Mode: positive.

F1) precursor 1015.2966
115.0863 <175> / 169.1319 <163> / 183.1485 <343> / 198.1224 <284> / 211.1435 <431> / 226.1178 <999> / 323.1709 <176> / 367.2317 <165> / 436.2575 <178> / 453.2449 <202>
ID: Small ions: 115.0863 C5H11N2O+. Elutes at 298 s.

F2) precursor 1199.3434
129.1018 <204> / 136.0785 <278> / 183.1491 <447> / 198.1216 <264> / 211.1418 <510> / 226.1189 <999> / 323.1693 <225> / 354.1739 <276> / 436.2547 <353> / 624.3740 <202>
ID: Not annotated. Elutes at 301 s.

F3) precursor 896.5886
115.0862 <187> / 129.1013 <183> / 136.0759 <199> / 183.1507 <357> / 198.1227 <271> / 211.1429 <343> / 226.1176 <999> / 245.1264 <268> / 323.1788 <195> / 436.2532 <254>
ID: Small ions: 136.0759 C8H10NO+, 115.0862 C5H11N2O+. Elutes at 302 s.

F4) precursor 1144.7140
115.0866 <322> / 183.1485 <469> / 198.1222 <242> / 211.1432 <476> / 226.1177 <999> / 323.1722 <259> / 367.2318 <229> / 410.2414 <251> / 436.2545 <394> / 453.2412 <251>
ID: Small ions: 115.0866 C5H11N2O+. Elutes at 302 s.

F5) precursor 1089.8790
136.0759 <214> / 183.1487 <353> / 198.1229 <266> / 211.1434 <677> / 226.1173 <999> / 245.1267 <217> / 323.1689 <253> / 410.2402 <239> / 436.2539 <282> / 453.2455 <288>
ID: Small ions: 136.0759 C8H10NO+. Elutes at 304 s.

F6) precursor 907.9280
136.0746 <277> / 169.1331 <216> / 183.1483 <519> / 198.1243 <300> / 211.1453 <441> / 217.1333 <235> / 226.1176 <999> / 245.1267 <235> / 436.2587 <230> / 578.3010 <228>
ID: Unknown. Elutes at 305 s.

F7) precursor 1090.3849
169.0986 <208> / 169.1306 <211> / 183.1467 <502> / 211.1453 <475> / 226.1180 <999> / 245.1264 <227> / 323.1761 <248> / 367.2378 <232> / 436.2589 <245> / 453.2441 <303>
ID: No annotation. Elutes at 307 s.

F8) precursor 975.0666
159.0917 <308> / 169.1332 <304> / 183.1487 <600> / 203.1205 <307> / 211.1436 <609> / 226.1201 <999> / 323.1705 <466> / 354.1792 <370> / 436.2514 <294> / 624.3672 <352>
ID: Small ions: 159.0917 C10H11N2+. Elutes at 310 s.

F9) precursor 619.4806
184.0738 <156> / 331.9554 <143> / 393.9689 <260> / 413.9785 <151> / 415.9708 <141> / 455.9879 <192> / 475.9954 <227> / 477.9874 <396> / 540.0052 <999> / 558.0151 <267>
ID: Composition C33H68N2O6P+; not identified further. Some main peaks are unassigned, so the spectrum may be mixed. Elutes at 470 s.

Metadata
Species: Homo sapiens
Instrument: maXis
Method: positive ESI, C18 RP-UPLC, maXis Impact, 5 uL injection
Clinical group: healthy
Material: breast milk
Extract: methanol-water (4:1)
Tags: breast milk, GNPS, SEED CMI
